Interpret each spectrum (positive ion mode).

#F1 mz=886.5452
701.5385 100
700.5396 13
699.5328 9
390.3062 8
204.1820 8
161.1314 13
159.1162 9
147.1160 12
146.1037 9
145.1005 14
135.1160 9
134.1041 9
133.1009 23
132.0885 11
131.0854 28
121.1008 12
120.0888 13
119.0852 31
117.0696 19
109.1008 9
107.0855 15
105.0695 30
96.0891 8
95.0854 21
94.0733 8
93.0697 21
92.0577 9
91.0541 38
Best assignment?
By mass alone: 159.1162 C12H15+, 147.1160 C11H15+, 145.1005 C11H13+, 135.1160 C10H15+, 133.1009 C10H13+, 131.0854 C10H11+, 121.1008 C9H13+, 119.0852 C9H11+, 117.0696 C9H9+, 109.1008 C8H13+, 107.0855 C8H11+, 105.0695 C8H9+, 95.0854 C7H11+, 93.0697 C7H9+, 91.0541 C7H7+. Often a marker: 91.0541 (benzyl or tropylium); isomers are possible. Retention time: 2660 s.

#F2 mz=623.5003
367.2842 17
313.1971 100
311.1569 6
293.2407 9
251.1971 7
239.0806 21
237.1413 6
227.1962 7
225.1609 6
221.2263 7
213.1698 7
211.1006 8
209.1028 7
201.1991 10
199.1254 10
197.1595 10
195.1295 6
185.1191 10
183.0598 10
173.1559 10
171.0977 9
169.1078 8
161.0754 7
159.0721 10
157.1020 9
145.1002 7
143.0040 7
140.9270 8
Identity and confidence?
Ion formula C41H67O4+; adduct and structure open. This scan alone may not settle the call. Retention time: 2662 s.

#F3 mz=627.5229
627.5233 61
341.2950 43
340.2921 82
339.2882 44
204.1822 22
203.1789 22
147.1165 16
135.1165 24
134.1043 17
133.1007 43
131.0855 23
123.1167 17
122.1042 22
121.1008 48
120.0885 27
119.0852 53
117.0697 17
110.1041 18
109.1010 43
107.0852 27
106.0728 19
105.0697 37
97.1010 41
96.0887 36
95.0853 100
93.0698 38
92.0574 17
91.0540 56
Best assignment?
By mass alone: 147.1165 C11H15+, 135.1165 C10H15+, 133.1007 C10H13+, 131.0855 C10H11+, 123.1167 C9H15+, 121.1008 C9H13+, 119.0852 C9H11+, 117.0697 C9H9+, 109.1010 C8H13+, 107.0852 C8H11+, 105.0697 C8H9+, 97.1010 C7H13+, 95.0853 C7H11+, 93.0698 C7H9+, 91.0540 C7H7+. Often a marker: 91.0540 (benzyl or tropylium); isomers are possible. Retention time: 2679 s.

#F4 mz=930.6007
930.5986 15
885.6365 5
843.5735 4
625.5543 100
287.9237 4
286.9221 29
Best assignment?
Best ion formula, uncertain: C49H89NO13P+. This scan alone may not settle the call. Retention time: 2683 s.
Peaks:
  625.5543 = C42H73O3+
  843.5735 = C46H84O11P+ (C3H5NO2 lost)
  930.5986 = C49H89NO13P+ precursor

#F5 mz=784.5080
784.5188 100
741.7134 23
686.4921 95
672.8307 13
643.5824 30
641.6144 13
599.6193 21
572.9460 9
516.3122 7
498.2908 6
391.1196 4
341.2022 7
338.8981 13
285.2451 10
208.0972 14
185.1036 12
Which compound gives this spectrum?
Ion C42H75NO10P+, likely [M+H]+ of C42H74NO10P; structure open. Likely class: Glycerophospholipids. This scan alone may not settle the call. Retention time: 2689 s.
Peaks:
  208.0972 = C11H14NO3+
  285.2451 = C20H31N+•
  686.4921 = C41H69NO5P+ (CH6O5 lost)
  784.5188 = C42H75NO10P+ precursor

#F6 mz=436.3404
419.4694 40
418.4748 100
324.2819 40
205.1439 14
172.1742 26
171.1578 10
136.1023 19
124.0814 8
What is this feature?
Best ion formula, uncertain: C26H46NO4+. Retention time: 2712 s.

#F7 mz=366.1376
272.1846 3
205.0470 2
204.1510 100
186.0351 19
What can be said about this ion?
Ion formula C14H24NO10+; adduct and structure open. This scan alone may not settle the call. Some main peaks are unassigned, so the spectrum may be mixed. Retention time: 2720 s.

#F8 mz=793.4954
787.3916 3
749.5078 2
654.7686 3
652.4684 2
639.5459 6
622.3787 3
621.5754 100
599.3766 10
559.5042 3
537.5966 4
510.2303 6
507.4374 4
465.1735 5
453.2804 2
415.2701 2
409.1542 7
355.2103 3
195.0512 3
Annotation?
Ion formula C42H75NaO10P+; adduct and structure open. This scan alone may not settle the call. Retention time: 2754 s.

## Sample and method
Organism or sample type: Mus musculus
MS platform: LTQ Orbitrap Velos
Sample metadata: material: brain cortex; time: 4 days; method: LC-MS/MS lipidomics, positive mode, C18 150 mm; extract: MPLEx chloroform/methanol, lipid phase; strain: C57BL/6J; treatment: West Nile virus E218A mutant
Data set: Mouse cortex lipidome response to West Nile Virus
